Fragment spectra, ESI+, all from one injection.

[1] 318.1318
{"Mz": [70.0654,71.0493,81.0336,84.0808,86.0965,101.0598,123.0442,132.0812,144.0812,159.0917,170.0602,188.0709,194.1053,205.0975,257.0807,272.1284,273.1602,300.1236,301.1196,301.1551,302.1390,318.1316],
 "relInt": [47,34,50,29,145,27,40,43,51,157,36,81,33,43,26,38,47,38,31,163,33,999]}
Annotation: Best ion formula, uncertain: C15H21NNaO5+. Another ion of the same compound would help confirm this. tR 2.7 min.
Peak assignments: 318.1316 C15H21NNaO5+ precursor | 188.0709 C11H10NO2+ (C4H11NaO3 lost) | 170.0602 C11H8NO+ (C4H13NaO4 lost) | 144.0812 C10H10N+ (C5H11NaO5 lost) | 132.0812 C9H10N+ (C6H11NaO5 lost) | 123.0442 C7H7O2+ (C8H14NNaO3 lost) | 101.0598 C5H9O2+ | 86.0965 C5H12N+ | 84.0808 C5H10N+ | 81.0336 C5H5O+ | 71.0493 C4H7O+ | 70.0654 C4H8N+

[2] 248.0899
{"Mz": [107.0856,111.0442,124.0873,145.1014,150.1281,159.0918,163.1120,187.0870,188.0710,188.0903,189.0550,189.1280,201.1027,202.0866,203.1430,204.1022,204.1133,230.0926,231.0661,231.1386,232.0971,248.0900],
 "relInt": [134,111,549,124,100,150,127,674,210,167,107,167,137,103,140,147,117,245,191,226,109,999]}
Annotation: The ion is C11H15NNaO4+. Another ion of the same compound would help confirm this. tR 2.8 min.

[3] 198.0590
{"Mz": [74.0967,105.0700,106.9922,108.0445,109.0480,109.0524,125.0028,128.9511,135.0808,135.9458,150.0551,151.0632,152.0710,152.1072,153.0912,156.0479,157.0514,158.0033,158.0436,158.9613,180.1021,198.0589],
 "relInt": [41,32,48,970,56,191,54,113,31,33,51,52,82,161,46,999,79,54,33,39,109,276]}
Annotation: Best ion formula, uncertain: C9H12NO2S+. tR 2.3 min.
Peak assignments: 198.0589 C9H12NO2S+ precursor | 156.0479 C7H10NOS+ (C2H2O lost) | 152.0710 C8H10NO2+ (CH2S lost) | 150.0551 C8H8NO2+ (CH4S lost) | 109.0524 C6H7NO+• | 108.0445 C6H6NO+ (C3H6OS lost)

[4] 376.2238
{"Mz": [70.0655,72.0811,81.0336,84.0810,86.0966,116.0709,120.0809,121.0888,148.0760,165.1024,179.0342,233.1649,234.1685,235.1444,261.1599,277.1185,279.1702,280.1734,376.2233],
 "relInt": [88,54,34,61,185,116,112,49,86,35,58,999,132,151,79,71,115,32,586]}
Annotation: Likely formula C20H29N3O4 ([M+H]+, ion C20H30N3O4+). tR 2.6 min.
Peak assignments: 376.2233 C20H30N3O4+ precursor | 279.1702 C15H23N2O3+ (C5H7NO lost) | 277.1185 C14H17N2O4+ (C6H13N lost) | 261.1599 C15H21N2O2+ (C5H9NO2 lost) | 235.1444 C13H19N2O2+ (C7H11NO2 lost) | 233.1649 C14H21N2O+ (C6H9NO3 lost) | 179.0342 C9H7O4+ (C11H23N3 lost) | 148.0760 C9H10NO+ | 120.0809 C8H10N+ | 116.0709 C5H10NO2+ | 86.0966 C5H12N+ | 84.0810 C5H10N+ | 72.0811 C4H10N+ | 70.0655 C4H8N+
Possible structures for C20H29N3O4 [M+H]+ (probability): Phe-Ile-Pro, CCC(C)C(NC(=O)C(N)Cc1ccccc1)C(=O)N1CCCC1C(=O)O: 5% | Leu-Phe-Pro, CC(C)CC(N)C(=O)NC(Cc1ccccc1)C(=O)N1CCCC1C(=O)O: 4% | Phe-Leu-Pro, CC(C)CC(NC(=O)C(N)Cc1ccccc1)C(=O)N1CCCC1C(=O)O: 4% | Ile-Phe-Pro, CCC(C)C(N)C(=O)NC(Cc1ccccc1)C(=O)N1CCCC1C(=O)O: 4% | none of these: 83%

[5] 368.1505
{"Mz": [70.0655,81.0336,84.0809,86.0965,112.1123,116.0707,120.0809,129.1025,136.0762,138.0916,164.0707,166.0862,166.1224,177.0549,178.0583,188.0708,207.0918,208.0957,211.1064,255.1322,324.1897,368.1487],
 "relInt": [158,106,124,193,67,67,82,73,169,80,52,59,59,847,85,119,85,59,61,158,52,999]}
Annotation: Fragments with one fitting formula: 138.0916 C8H12NO+, 136.0762 C8H10NO+, 129.1025 C6H13N2O+, 120.0809 C8H10N+, 116.0707 C5H10NO2+, 112.1123 C7H14N+, 86.0965 C5H12N+, 84.0809 C5H10N+, 81.0336 C5H5O+, 70.0655 C4H8N+. Formula: undetermined. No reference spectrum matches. tR 2.6 min.

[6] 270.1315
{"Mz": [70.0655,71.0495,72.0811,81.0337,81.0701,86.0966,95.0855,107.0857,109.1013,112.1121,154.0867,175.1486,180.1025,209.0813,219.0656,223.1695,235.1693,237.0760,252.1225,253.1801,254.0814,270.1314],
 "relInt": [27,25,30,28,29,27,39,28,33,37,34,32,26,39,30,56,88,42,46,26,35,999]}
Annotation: The ion is C11H21NNaO5+. Another ion of the same compound would help confirm this. tR 2.5 min.

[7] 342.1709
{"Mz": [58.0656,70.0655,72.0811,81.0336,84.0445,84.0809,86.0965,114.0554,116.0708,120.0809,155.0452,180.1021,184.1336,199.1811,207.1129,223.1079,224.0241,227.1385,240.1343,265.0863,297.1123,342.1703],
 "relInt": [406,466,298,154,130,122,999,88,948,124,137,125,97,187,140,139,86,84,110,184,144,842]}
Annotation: Likely formula C20H24NO4 ([M]+, ion C20H24NO4+). tR 2.5 min.
Peak assignments: 342.1703 C20H24NO4+ precursor | 297.1123 C18H17O4+ (C2H7N lost) | 265.0863 C17H13O3+ (C3H11NO lost) | 184.1336 C10H18NO2+ (C10H6O2 lost) | 180.1021 C10H14NO2+ (C10H10O2 lost) | 120.0809 C8H10N+ | 116.0708 C5H10NO2+ | 114.0554 C5H8NO2+ | 86.0965 C5H12N+ | 84.0809 C5H10N+ | 84.0445 C4H6NO+ | 81.0336 C5H5O+ | 72.0811 C4H10N+ | 70.0655 C4H8N+ | 58.0656 C3H8N+
Possible structures (probability): Magnoflorine, COc1cc2c3c(c1[O-])-c1c(ccc(OC)c1O)CC3[N+](C)(C)CC2 as [M]+: 11% | COc1cc2c(cc1O)CC1c3c(cc(O)c(OC)c3-2)CC[N+]1(C)C as [M]+: 7% | CCN1CCc2cc(OC)c(O)c3c2C1Cc1cc(O)c(OC)cc1-3 as [M+H]+: 6% | COc1ccc2c(c1O)-c1c(OC)c(O)cc3c1C(C2)[N+](C)(C)CC3 as [M]+: 5% | COc1cc2c3c(c1O)-c1c(ccc(O)c1OC)CC3[N+](C)(C)CC2 as [M]+: 4% | none of these: 67%

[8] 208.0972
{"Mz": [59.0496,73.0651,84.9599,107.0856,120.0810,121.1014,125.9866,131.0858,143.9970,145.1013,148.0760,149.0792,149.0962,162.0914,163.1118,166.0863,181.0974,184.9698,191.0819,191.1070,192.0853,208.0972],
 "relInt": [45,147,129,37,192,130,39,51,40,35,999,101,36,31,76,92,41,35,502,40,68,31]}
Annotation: Best ion formula, uncertain: C11H14NO3+. tR 2.7 min.
Peak assignments: 208.0972 C11H14NO3+ precursor | 166.0863 C9H12NO2+ (C2H2O lost) | 148.0760 C9H10NO+ (C2H4O2 lost) | 131.0858 C10H11+ (CH3NO3 lost) | 121.1014 C9H13+ (C2HNO3 lost) | 120.0810 C8H10N+ (C3H4O3 lost) | 73.0651 C4H9O+ (C7H5NO2 lost) | 59.0496 C3H7O+ (C8H7NO2 lost)

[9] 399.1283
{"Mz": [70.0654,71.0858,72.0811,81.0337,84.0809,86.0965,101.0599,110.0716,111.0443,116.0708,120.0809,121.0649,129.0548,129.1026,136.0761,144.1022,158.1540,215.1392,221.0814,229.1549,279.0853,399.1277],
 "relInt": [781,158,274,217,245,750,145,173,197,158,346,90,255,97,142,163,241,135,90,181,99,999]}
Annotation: [M+Na]+ of C17H20N4O6; best candidate, uncertain: Riboflavin, Cc1cc2nc3c(=O)[nH]c(=O)nc-3n(CC(O)C(O)C(O)CO)c2cc1C. Another ion of the same compound would help confirm this. tR 2.4 min.
Peak assignments: 399.1277 C17H20N4NaO6+ precursor | 221.0814 C12H13O4+ (C5H7N4NaO2 lost) | 144.1022 C7H14NO2+ | 136.0761 C8H10NO+ | 129.1026 C6H13N2O+ | 129.0548 C6H9O3+ | 121.0649 C8H9O+ | 120.0809 C8H10N+ | 116.0708 C5H10NO2+ | 111.0443 C6H7O2+ | 110.0716 C5H8N3+ | 101.0599 C5H9O2+ | 86.0965 C5H12N+ | 84.0809 C5H10N+ | 81.0337 C5H5O+ | 72.0811 C4H10N+ | 71.0858 C5H11+ | 70.0654 C4H8N+

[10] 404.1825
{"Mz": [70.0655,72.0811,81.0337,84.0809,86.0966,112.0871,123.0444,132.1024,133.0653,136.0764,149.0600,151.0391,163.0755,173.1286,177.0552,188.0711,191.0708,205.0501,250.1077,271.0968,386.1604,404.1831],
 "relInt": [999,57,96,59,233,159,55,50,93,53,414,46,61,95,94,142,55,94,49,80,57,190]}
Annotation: Fragments with one fitting formula: 173.1286 C8H17N2O2+, 136.0764 C8H10NO+, 132.1024 C6H14NO2+, 123.0444 C7H7O2+, 112.0871 C5H10N3+, 86.0966 C5H12N+, 84.0809 C5H10N+, 81.0337 C5H5O+, 72.0811 C4H10N+, 70.0655 C4H8N+. Ranked ion formulas (unconfirmed): C20H26N3O6+ 0.12. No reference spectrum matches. tR 2.9 min.

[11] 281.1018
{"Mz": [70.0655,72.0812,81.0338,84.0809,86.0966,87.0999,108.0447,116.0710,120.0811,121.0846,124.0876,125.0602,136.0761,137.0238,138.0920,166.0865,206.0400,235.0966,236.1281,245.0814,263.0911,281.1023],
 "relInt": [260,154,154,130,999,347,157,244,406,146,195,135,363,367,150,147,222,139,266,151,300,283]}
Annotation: Neutral losses: H2O to 263.0911, 2 H2O to 245.0814, CH2O2 to 235.0966. Fragments with one fitting formula: 138.0920 C8H12NO+, 136.0761 C8H10NO+, 125.0602 C7H9O2+, 120.0811 C8H10N+, 116.0710 C5H10NO2+, 108.0447 C6H6NO+, 86.0966 C5H12N+, 84.0809 C5H10N+, 81.0338 C5H5O+, 72.0812 C4H10N+, 70.0655 C4H8N+. Formula: undetermined. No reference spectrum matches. tR 2.5 min.

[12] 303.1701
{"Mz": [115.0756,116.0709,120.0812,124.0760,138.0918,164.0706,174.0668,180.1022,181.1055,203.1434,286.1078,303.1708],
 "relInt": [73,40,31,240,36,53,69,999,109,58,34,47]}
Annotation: Best ion formula, uncertain: C17H23N2O3+. tR 2.9 min.
Peak assignments: 303.1708 C17H23N2O3+ precursor | 203.1434 C14H19O+ (C3H4N2O2 lost) | 180.1022 C10H14NO2+ (C7H9NO lost) | 164.0706 C9H10NO2+ (C8H13NO lost) | 124.0760 C7H10NO+ (C10H13NO2 lost) | 115.0756 C6H11O2+ (C11H12N2O lost)

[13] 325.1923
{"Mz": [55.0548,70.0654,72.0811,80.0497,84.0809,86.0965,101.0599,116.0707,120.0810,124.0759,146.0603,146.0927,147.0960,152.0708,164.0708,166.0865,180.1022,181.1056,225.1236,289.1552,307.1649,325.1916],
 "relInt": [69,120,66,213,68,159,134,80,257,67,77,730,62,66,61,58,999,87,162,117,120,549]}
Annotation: Best ion formula, uncertain: C20H25N2O2+. This scan alone may not settle the call. tR 2.5 min.
Peak assignments: 325.1916 C20H25N2O2+ precursor | 180.1022 C10H14NO2+ (C10H11N lost) | 166.0865 C9H12NO2+ (C11H13N lost) | 164.0708 C9H10NO2+ (C11H15N lost) | 152.0708 C8H10NO2+ (C12H15N lost) | 146.0603 C9H8NO+ (C11H17NO lost) | 124.0759 C7H10NO+ | 120.0810 C8H10N+ | 116.0707 C5H10NO2+ | 101.0599 C5H9O2+ | 86.0965 C5H12N+ | 84.0809 C5H10N+ | 80.0497 C5H6N+ | 72.0811 C4H10N+ | 70.0654 C4H8N+ | 55.0548 C4H7+

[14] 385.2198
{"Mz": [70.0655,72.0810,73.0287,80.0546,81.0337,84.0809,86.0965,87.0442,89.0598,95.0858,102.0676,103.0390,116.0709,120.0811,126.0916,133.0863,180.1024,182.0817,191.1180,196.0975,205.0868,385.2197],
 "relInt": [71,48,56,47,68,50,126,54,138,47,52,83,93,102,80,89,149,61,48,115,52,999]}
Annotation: Fragments with one fitting formula: 133.0863 C6H13O3+, 126.0916 C7H12NO+, 120.0811 C8H10N+, 116.0709 C5H10NO2+, 103.0390 C4H7O3+, 95.0858 C7H11+, 89.0598 C4H9O2+, 87.0442 C4H7O2+, 86.0965 C5H12N+, 84.0809 C5H10N+, 81.0337 C5H5O+, 73.0287 C3H5O2+, 72.0810 C4H10N+, 70.0655 C4H8N+. Formula: undetermined. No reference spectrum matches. tR 2.9 min.

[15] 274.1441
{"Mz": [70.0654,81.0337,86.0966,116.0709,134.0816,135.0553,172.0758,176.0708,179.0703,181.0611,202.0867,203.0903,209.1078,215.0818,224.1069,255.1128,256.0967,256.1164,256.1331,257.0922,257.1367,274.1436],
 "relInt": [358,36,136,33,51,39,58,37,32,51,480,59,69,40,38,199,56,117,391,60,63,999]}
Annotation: Best ion formula, uncertain: C16H20NO3+. Another ion of the same compound would help confirm this. tR 2.4 min.
Peak assignments: 274.1436 C16H20NO3+ precursor | 256.1331 C16H18NO2+ (H2O lost) | 224.1069 C15H14NO+ (CH6O2 lost) | 202.0867 C12H12NO2+ (C4H8O lost) | 179.0703 C10H11O3+ (C6H9N lost) | 176.0708 C10H10NO2+ (C6H10O lost) | 172.0758 C11H10NO+ (C5H10O2 lost) | 134.0816 C5H12NO3+ (C11H8 lost) | 116.0709 C5H10NO2+ (C11H10O lost) | 86.0966 C5H12N+ (C11H8O3 lost) | 81.0337 C5H5O+ (C11H15NO2 lost) | 70.0654 C4H8N+

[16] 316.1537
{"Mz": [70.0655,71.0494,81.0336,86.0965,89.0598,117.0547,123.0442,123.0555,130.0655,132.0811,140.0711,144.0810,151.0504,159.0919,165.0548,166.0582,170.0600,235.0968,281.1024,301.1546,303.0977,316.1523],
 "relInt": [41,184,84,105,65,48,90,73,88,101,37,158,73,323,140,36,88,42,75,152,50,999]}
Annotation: Fragments with one fitting formula: 159.0919 C10H11N2+, 144.0810 C10H10N+, 140.0711 C7H10NO2+, 132.0811 C9H10N+, 130.0655 C9H8N+, 123.0555 C6H7N2O+, 123.0442 C7H7O2+, 117.0547 C5H9O3+, 89.0598 C4H9O2+, 86.0965 C5H12N+, 81.0336 C5H5O+, 71.0494 C4H7O+, 70.0655 C4H8N+. Formula: undetermined. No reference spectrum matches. tR 2.8 min.

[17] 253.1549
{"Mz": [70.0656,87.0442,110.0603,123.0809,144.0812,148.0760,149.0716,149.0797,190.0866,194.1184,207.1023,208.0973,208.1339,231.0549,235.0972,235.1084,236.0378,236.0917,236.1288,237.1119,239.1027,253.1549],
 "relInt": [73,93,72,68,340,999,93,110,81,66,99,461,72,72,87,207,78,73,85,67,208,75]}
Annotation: Best ion formula, uncertain: C13H21N2O3+. This scan alone may not settle the call. tR 2.7 min.
Peak assignments: 253.1549 C13H21N2O3+ precursor | 236.1288 C13H18NO3+ (NH3 lost) | 208.1339 C12H18NO2+ (CH3NO lost) | 208.0973 C11H14NO3+ (C2H7N lost) | 207.1023 C12H15O3+ (CH6N2 lost) | 194.1184 C11H16NO2+ (C2H5NO lost) | 190.0866 C11H12NO2+ (C2H9NO lost) | 149.0716 C8H9N2O+ (C5H12O2 lost) | 148.0760 C9H10NO+ (C4H11NO2 lost) | 144.0812 C10H10N+ (C3H11NO3 lost) | 123.0809 C8H11O+ (C5H10N2O2 lost) | 110.0603 C6H8NO+ (C7H13NO2 lost) | 87.0442 C4H7O2+ (C9H14N2O lost) | 70.0656 C4H8N+ (C9H13NO3 lost)

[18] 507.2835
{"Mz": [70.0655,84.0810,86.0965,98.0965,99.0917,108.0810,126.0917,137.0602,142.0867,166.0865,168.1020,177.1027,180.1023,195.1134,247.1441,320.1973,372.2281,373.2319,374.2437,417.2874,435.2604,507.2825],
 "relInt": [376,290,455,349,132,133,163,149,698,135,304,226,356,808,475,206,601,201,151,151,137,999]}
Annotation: Fragments with one fitting formula: 142.0867 C7H12NO2+, 137.0602 C8H9O2+, 126.0917 C7H12NO+, 108.0810 C7H10N+, 99.0917 C5H11N2+, 98.0965 C6H12N+, 86.0965 C5H12N+, 84.0810 C5H10N+, 70.0655 C4H8N+. Formula: undetermined. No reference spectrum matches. tR 2.8 min.

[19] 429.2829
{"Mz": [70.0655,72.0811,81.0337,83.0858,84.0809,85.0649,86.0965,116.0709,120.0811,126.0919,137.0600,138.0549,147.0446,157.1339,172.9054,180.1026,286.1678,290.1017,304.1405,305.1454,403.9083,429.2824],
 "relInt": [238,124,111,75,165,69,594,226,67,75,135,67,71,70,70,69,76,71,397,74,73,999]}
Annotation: Fragments with one fitting formula: 157.1339 C8H17N2O+, 138.0549 C7H8NO2+, 126.0919 C7H12NO+, 120.0811 C8H10N+, 116.0709 C5H10NO2+, 86.0965 C5H12N+, 85.0649 C5H9O+, 84.0809 C5H10N+, 83.0858 C6H11+, 81.0337 C5H5O+, 72.0811 C4H10N+, 70.0655 C4H8N+. Formula: undetermined. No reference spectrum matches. tR 3.0 min.

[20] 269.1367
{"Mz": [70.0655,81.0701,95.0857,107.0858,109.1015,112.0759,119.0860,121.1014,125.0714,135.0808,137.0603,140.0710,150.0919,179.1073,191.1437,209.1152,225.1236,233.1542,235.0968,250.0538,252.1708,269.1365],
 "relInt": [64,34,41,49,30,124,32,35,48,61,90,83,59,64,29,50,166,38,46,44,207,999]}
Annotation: Neutral losses: C2H4O2 to 209.1152. Fragments with one fitting formula: 150.0919 C9H12NO+, 125.0714 C6H9N2O+, 121.1014 C9H13+, 119.0860 C9H11+, 112.0759 C6H10NO+, 109.1015 C8H13+, 107.0858 C8H11+, 95.0857 C7H11+, 81.0701 C6H9+, 70.0655 C4H8N+. Formula: undetermined. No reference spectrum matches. tR 2.8 min.

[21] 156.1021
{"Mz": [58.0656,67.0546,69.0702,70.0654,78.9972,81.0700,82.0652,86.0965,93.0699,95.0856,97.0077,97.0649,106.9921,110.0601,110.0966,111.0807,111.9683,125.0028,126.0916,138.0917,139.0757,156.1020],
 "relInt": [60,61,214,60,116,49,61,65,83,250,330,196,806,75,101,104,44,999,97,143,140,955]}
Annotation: Likely formula C8H13NO2 ([M+H]+, ion C8H14NO2+). tR 2.5 min.

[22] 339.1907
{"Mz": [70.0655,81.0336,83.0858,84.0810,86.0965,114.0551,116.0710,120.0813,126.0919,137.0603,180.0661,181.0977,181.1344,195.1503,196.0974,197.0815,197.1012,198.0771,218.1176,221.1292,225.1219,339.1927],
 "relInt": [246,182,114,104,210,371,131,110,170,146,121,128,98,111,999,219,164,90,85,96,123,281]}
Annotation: Best ion formula, uncertain: C17H27N2O5+. Another ion of the same compound would help confirm this. tR 2.6 min.
Peak assignments: 339.1927 C17H27N2O5+ precursor | 221.1292 C12H17N2O2+ (C5H10O3 lost) | 218.1176 C13H16NO2+ (C4H11NO3 lost) | 198.0771 C9H12NO4+ (C8H15NO lost) | 197.0815 C10H13O4+ (C7H14N2O lost) | 196.0974 C10H14NO3+ (C7H13NO2 lost) | 195.1503 C11H19N2O+ (C6H8O4 lost) | 181.1344 C10H17N2O+ (C7H10O4 lost) | 181.0977 C9H13N2O2+ (C8H14O3 lost) | 180.0661 C9H10NO3+ (C8H17NO2 lost) | 137.0603 C8H9O2+ | 126.0919 C7H12NO+ | 120.0813 C8H10N+ | 116.0710 C5H10NO2+ | 114.0551 C5H8NO2+ | 86.0965 C5H12N+ | 84.0810 C5H10N+ | 83.0858 C6H11+ | 81.0336 C5H5O+ | 70.0655 C4H8N+
